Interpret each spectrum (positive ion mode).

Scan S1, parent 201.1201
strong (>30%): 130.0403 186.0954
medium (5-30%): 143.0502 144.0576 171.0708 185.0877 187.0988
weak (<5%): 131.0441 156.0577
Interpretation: Best ion formula, uncertain: C10H15F2N2+. RT 2.2 min.
Peaks: m/z 186.0954 C9H12F2N2+•; m/z 185.0877 C9H11F2N2+

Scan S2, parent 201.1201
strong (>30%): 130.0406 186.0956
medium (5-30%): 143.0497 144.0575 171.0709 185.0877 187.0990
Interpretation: Best ion formula, uncertain: C10H15F2N2+. RT 2.2 min.
Peaks: m/z 186.0956 C9H12F2N2+•; m/z 185.0877 C9H11F2N2+

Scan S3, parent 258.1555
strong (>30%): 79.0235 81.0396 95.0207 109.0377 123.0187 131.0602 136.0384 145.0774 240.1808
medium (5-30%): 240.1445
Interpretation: Precursor loses H2O to 240.1445. RT 2.3 min.

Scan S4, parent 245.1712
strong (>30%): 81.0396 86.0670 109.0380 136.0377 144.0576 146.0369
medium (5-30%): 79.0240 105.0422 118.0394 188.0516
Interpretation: No confident match or formula. RT 2.3 min.

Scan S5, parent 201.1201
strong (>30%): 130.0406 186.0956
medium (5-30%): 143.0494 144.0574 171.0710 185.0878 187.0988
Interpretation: Best ion formula, uncertain: C10H15F2N2+. RT 2.3 min.
Peaks: m/z 186.0956 C9H12F2N2+•; m/z 185.0878 C9H11F2N2+

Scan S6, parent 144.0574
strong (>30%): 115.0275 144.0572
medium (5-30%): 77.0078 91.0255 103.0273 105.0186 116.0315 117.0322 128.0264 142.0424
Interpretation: No confident match or formula. RT 2.3 min.

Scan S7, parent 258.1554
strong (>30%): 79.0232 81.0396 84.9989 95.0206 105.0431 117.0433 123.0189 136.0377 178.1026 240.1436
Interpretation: Precursor loses H2O to 240.1436. RT 2.3 min.

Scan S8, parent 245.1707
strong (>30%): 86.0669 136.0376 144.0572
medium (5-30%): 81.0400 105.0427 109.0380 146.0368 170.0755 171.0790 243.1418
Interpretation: Unassigned. RT 2.4 min.

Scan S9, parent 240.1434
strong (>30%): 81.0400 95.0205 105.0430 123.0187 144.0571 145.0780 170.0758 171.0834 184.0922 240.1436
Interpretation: By mass alone: 123.0187 C5H3N2O2+. RT 2.4 min.

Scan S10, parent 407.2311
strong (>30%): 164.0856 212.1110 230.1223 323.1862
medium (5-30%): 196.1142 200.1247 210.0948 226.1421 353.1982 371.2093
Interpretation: Precursor loses 2 H2O to 371.2093, 3 H2O to 353.1982. RT 2.4 min.

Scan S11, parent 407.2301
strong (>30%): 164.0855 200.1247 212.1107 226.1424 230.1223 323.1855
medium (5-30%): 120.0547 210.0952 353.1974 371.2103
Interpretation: Precursor loses 3 H2O to 353.1974. RT 2.5 min.

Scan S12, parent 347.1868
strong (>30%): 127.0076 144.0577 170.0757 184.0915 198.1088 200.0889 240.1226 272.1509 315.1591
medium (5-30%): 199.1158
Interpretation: Precursor loses CH4O to 315.1591. RT 2.6 min.

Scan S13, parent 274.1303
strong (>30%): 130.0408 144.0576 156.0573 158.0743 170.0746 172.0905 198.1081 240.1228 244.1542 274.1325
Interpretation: No confident match or formula. RT 2.6 min.

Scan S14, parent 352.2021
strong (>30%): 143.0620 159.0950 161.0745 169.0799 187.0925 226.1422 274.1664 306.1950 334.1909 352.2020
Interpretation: Precursor loses H2O to 334.1909, CH2O2 to 306.1950. RT 2.8 min.

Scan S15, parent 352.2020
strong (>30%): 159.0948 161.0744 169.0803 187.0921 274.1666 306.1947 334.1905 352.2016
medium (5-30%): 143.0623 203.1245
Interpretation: Precursor loses H2O to 334.1905, CH2O2 to 306.1947. RT 2.8 min.

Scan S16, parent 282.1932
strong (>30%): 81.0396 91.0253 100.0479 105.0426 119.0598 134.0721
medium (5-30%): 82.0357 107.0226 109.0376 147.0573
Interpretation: By mass alone: 119.0598 C7H7N2+. RT 2.9 min.

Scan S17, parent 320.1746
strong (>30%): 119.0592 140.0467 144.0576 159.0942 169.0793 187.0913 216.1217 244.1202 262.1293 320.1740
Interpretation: No annotation. RT 2.9 min.

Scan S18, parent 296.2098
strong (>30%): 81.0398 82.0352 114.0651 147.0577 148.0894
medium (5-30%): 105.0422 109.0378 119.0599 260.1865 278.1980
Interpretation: Precursor loses H2O to 278.1980. By mass alone: 119.0599 C7H7N2+. RT 3.0 min.

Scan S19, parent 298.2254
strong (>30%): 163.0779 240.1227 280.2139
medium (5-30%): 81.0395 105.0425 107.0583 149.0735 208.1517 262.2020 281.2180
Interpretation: Precursor loses H2O to 280.2139. RT 3.1 min.

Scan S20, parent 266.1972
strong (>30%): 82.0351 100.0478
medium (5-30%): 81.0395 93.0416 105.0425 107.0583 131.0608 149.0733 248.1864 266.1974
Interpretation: No annotation. RT 3.1 min.

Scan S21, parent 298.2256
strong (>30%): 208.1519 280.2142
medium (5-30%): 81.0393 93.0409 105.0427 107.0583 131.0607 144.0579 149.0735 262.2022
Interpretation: Precursor loses H2O to 280.2142. RT 3.2 min.

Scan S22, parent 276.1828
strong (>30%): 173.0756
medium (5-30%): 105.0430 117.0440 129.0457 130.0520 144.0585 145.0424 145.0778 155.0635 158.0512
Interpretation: By mass alone: 117.0440 C7H5N2+. RT 3.2 min.

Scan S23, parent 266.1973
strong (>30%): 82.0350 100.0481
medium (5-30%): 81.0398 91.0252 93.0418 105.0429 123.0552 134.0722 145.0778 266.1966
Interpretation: Unassigned. RT 3.2 min.

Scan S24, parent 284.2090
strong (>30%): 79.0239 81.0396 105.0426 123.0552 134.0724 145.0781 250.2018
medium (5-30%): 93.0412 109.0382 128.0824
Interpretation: No annotation. RT 3.2 min.

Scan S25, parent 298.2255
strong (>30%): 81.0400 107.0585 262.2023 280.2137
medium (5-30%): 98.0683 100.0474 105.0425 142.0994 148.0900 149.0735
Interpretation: Precursor loses H2O to 280.2137. RT 3.2 min.

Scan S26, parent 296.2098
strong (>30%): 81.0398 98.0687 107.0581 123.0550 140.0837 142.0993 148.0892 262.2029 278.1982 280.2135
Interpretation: Precursor loses H2O to 278.1982. RT 3.3 min.

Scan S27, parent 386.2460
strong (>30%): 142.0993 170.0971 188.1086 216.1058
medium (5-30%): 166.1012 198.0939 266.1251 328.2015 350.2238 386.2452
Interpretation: Precursor loses 2 H2O to 350.2238. By mass alone: 170.0971 C12H12N+. RT 3.3 min.

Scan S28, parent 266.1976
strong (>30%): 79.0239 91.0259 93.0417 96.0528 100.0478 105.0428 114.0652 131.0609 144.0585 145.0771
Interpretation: No confident match or formula. RT 3.3 min.

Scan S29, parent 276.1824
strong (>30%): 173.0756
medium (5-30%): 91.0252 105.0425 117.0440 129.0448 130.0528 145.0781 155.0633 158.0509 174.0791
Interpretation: By mass alone: 129.0448 C8H5N2+, 117.0440 C7H5N2+. RT 3.3 min.

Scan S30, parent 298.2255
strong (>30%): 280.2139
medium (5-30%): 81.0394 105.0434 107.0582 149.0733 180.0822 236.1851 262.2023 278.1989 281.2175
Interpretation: Precursor loses H2O to 280.2139. RT 3.3 min.

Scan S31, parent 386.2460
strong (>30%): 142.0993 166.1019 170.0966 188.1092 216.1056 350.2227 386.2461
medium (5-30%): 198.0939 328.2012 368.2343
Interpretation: Precursor loses H2O to 368.2343, 2 H2O to 350.2227. By mass alone: 170.0966 C12H12N+. RT 3.4 min.

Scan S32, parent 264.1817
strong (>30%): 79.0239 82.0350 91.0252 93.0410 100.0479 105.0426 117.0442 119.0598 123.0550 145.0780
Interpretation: By mass alone: 119.0598 C7H7N2+, 117.0442 C7H5N2+. RT 3.4 min.

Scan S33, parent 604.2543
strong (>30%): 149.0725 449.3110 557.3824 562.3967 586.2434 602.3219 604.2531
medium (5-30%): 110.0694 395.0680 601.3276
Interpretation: Precursor loses H2O to 586.2434. RT 3.7 min.

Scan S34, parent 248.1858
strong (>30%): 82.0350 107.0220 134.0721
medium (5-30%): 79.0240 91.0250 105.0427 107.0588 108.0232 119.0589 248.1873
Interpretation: Unknown. RT 3.7 min.

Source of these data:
Source: Chalciporus piperatus
Instrument: impact HD
Extract: methanol
Setting: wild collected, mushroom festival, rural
Material: mushroom fruiting body tissue
Project: Mount Pisgah Mushrooms 2019 Samples
